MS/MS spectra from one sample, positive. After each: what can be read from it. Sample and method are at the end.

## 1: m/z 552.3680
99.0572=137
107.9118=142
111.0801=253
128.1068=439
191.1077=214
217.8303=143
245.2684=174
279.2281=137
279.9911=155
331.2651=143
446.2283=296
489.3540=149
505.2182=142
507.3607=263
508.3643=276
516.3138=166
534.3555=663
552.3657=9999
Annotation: Precursor loses H2O to 534.3555. By mass alone: 128.1068 C7H14NO+, 111.0801 C7H11O+. Elutes at 382 s.

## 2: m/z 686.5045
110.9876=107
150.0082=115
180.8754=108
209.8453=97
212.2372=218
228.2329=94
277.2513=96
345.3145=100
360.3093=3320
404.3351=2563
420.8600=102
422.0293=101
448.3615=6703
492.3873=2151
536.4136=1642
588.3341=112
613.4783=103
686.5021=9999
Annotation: Best ion formula, uncertain: C34H72NO12+. Elutes at 426 s.
Annotated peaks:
  360.3093 C20H42NO4+
  404.3351 C22H46NO5+
  448.3615 C24H50NO6+
  492.3873 C26H54NO7+
  536.4136 C28H58NO8+
  686.5021 C34H72NO12+ precursor
Candidates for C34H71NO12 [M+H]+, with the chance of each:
  CCCCCCCCCCN(CCOCCOCCOCCOCCOCCO)CCOCCOCCOCCOCCOCCO (in silico): 13%
  other: 87%

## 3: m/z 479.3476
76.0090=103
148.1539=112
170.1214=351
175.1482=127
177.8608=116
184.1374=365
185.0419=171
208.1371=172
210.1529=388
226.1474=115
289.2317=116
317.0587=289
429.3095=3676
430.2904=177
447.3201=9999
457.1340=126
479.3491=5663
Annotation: Tentative formulas, best first: C27H47N2O5+ (score 0.80, explains 46%). Assuming C27H47N2O5+: main product ions: 447.3201 C26H43N2O4+, 429.3095 C26H41N2O3+. Precursor loses CH4O to 447.3201. Elutes at 343 s.

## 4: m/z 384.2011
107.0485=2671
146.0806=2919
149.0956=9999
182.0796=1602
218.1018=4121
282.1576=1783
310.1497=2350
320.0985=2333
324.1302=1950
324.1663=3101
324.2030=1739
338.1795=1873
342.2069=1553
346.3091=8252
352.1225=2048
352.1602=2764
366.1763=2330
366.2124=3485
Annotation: The ion is C19H30NO7+. This scan alone may not settle the call. Elutes at 500 s.

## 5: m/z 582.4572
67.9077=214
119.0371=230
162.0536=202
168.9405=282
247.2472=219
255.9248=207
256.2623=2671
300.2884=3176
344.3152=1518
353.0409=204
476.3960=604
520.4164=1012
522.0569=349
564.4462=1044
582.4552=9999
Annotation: Tentative formulas, best first: C30H64NO9+ (score 0.93, explains 50%). If right, neutral C30H63NO9, [M+H]+. Assuming C30H64NO9+: main product ions: 564.4462 C30H62NO8+, 344.3152 C20H42NO3+, 300.2884 C18H38NO2+, 256.2623 C16H34NO+, 162.0536 C9H8NO2+. Elutes at 475 s.

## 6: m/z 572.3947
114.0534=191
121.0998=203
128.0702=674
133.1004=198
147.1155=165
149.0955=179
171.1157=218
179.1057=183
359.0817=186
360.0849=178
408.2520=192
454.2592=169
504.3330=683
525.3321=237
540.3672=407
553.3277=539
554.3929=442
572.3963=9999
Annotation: Precursor loses CH4O to 540.3672. By mass alone: 171.1157 C13H15+, 149.0955 C10H13O+, 133.1004 C10H13+, 128.0702 C6H10NO2+. Elutes at 495 s.

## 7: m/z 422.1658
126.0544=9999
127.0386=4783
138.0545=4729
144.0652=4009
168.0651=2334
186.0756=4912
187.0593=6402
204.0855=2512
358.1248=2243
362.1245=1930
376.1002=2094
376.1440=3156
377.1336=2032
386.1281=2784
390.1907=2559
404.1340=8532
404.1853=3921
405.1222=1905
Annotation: By mass alone: 168.0651 C8H10NO3+, 144.0652 C6H10NO3+, 138.0545 C7H8NO2+, 127.0386 C6H7O3+, 126.0544 C6H8NO2+. Elutes at 134 s.

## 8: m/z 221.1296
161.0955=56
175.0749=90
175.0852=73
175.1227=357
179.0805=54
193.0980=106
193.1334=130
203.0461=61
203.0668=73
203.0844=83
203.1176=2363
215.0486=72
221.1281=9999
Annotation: Precursor loses H2O to 203.1176, CH2O2 to 175.1227. Elutes at 131 s.

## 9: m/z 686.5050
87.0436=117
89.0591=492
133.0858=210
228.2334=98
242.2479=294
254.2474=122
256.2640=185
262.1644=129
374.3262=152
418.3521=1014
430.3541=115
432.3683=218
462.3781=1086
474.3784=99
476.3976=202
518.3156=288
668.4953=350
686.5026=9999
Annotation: By mass alone: 133.0858 C6H13O3+, 89.0591 C4H9O2+, 87.0436 C4H7O2+. Elutes at 481 s.

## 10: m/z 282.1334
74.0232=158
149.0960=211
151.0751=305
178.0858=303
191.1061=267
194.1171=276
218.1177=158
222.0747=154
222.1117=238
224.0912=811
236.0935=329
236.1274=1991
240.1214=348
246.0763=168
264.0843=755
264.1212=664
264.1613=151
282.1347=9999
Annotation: Precursor loses H2O to 264.1212, C2H2O to 240.1214, CH2O2 to 236.1274, C2H4O2 to 222.1117. By mass alone: 151.0751 C9H11O2+, 74.0232 C2H4NO2+. Elutes at 107 s.

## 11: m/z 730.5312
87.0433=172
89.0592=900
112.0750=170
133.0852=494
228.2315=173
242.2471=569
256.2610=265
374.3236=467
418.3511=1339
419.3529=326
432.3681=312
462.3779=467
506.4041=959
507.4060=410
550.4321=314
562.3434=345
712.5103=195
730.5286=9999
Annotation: Best ion formula, uncertain: C36H76NO13+. The call may need more than this one scan. Elutes at 481 s.
Annotated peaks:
  87.0433 C4H7O2+
  89.0592 C4H9O2+
  133.0852 C6H13O3+
  228.2315 C14H30NO+
  242.2471 C15H32NO+
  418.3511 C23H48NO5+
  462.3779 C25H52NO6+
  506.4041 C27H56NO7+
  730.5286 C36H76NO13+ precursor

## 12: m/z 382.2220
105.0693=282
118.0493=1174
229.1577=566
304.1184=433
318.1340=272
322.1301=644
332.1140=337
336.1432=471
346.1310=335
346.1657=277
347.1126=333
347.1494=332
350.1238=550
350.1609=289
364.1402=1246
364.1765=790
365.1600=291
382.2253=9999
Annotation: By mass alone: 118.0493 C4H8NO3+, 105.0693 C8H9+. Elutes at 244 s.

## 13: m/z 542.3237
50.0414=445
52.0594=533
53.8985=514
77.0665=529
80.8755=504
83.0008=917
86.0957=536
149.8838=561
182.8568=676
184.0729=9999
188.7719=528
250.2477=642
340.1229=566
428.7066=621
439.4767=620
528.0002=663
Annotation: Likely formula C28H48NO7P ([M+H]+, ion C28H49NO7P+). Likely class: Glycerophospholipids. Elutes at 524 s.
Annotated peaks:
  86.0957 C5H12N+
  184.0729 C5H15NO4P+

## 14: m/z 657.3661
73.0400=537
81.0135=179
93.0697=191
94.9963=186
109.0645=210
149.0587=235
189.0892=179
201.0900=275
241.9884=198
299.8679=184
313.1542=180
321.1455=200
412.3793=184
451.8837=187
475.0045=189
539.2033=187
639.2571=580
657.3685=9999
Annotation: By mass alone: 109.0645 C7H9O+, 93.0697 C7H9+. Elutes at 261 s.

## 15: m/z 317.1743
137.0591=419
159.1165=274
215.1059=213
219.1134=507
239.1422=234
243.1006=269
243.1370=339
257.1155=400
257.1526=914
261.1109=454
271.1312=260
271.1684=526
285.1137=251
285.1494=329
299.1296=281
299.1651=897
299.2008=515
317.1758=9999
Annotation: Precursor loses CH2O2 to 271.1684, C2H6O to 271.1312, C4H8 to 261.1109, C2H4O2 to 257.1526. By mass alone: 159.1165 C12H15+, 137.0591 C8H9O2+. Elutes at 490 s.

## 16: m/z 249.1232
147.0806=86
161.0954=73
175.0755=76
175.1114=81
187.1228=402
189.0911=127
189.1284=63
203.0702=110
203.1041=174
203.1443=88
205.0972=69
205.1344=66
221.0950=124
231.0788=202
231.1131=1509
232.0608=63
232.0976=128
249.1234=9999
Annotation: Best ion formula, uncertain: C13H17N2O3+. The call may need more than this one scan. Elutes at 71 s.

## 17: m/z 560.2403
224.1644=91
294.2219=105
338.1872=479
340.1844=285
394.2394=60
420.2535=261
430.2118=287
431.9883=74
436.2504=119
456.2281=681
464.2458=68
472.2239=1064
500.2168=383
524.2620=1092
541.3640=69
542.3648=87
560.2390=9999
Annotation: Precursor loses HCl to 524.2620, C2H4O2 to 500.2168. Elutes at 450 s.

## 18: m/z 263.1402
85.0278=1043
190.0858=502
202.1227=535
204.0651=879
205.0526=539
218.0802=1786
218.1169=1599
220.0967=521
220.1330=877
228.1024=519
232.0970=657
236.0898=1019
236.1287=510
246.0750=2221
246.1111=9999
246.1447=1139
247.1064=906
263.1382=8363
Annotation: Precursor loses CH3NO to 218.1169. By mass alone: 85.0278 C4H5O2+. Elutes at 108 s.

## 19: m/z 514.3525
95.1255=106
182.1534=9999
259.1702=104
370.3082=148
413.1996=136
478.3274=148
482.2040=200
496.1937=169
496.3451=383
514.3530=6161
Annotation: Best ion formula, uncertain: C31H48NO5+. Elutes at 312 s.
Annotated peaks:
  182.1534 C11H20NO+
  514.3530 C31H48NO5+ precursor

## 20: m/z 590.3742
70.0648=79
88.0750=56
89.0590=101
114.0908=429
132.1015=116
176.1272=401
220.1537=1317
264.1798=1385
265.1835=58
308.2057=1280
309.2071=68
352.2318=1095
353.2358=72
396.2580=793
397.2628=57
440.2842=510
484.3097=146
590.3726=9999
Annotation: Best ion formula, uncertain: C26H56NO13+. Elutes at 207 s.
Annotated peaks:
  70.0648 C4H8N+
  88.0750 C4H10NO+
  89.0590 C4H9O2+
  114.0908 C6H12NO+
  132.1015 C6H14NO2+
  176.1272 C8H18NO3+
  220.1537 C10H22NO4+
  264.1798 C12H26NO5+
  308.2057 C14H30NO6+
  352.2318 C16H34NO7+
  396.2580 C18H38NO8+
  440.2842 C20H42NO9+
  484.3097 C22H46NO10+
  590.3726 C26H56NO13+ precursor
Candidates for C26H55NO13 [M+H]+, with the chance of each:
  OCCOCCOCCOCCOCCOCCNCCOCCOCCOCCOCCOCCOCCO: 6%
  NCCOCCOCCOCCOCCOCCOCCOCCOCCOCCOCCOCCOCCO: 5%
  other: 89%

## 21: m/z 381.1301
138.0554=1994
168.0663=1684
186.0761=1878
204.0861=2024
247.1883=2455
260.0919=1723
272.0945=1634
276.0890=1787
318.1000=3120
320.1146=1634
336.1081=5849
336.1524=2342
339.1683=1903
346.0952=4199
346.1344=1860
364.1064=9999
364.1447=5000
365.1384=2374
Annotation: Precursor loses CH3NO to 336.1081. Elutes at 72 s.

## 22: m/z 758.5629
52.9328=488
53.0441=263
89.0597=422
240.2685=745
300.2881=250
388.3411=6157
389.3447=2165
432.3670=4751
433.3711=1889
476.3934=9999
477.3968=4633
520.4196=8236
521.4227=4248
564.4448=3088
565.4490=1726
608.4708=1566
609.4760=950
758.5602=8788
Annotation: Best ion formula, uncertain: C38H80NO13+. Elutes at 483 s.
Annotated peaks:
  89.0597 C4H9O2+
  388.3411 C22H46NO4+
  432.3670 C24H50NO5+
  476.3934 C26H54NO6+
  520.4196 C28H58NO7+
  564.4448 C30H62NO8+
  608.4708 C32H66NO9+
  758.5602 C38H80NO13+ precursor
Candidates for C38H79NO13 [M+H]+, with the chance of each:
  CCCCCCCCCCCCN(CCOCCOCCOCCOCCO)CCOCCOCCOCCOCCOCCOCCOCCO (in silico): 9%
  CCCCCCCCCCCCN(CCOCCOCCOCCOCCOCCO)CCOCCOCCOCCOCCOCCOCCO (in silico): 5%
  other: 86%

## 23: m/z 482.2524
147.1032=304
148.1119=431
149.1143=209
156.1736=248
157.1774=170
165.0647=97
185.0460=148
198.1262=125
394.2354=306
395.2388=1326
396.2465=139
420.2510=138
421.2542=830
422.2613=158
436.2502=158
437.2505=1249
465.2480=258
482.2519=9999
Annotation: By mass alone: 165.0647 C8H9N2O2+, 156.1736 C10H22N+. Elutes at 353 s.

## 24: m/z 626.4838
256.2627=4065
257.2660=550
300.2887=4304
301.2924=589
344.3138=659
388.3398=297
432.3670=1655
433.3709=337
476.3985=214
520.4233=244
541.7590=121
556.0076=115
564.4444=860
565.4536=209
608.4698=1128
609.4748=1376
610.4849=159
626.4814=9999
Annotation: Tentative formulas, best first: C32H68NO10+ (score 0.85, explains 64%). If right, neutral C32H67NO10, [M+H]+. Assuming C32H68NO10+: peaks explained: 608.4698 C32H66NO9+, 564.4444 C30H62NO8+, 432.3670 C24H50NO5+, 388.3398 C22H46NO4+, 344.3138 C20H42NO3+, 300.2887 C18H38NO2+, 256.2627 C16H34NO+. Precursor loses H2O to 608.4698. Elutes at 477 s.

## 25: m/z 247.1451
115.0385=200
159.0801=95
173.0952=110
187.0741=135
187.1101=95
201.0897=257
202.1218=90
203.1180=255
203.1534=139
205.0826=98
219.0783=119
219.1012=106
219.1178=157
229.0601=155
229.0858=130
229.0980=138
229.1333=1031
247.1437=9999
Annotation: Precursor loses H2O to 229.1333. Elutes at 179 s.

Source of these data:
Source given for the study: environmental samples
Instrument: LTQ Orbitrap Elite
Preparation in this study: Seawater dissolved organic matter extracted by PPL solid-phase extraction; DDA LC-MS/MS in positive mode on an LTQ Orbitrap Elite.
Sample metadata: method: positive mode DDA LC-MS/MS, LTQ Orbitrap Elite; material: seawater dissolved organic matter; extract: PPL solid-phase extraction; setting: coastal pier, diel sampling
Title: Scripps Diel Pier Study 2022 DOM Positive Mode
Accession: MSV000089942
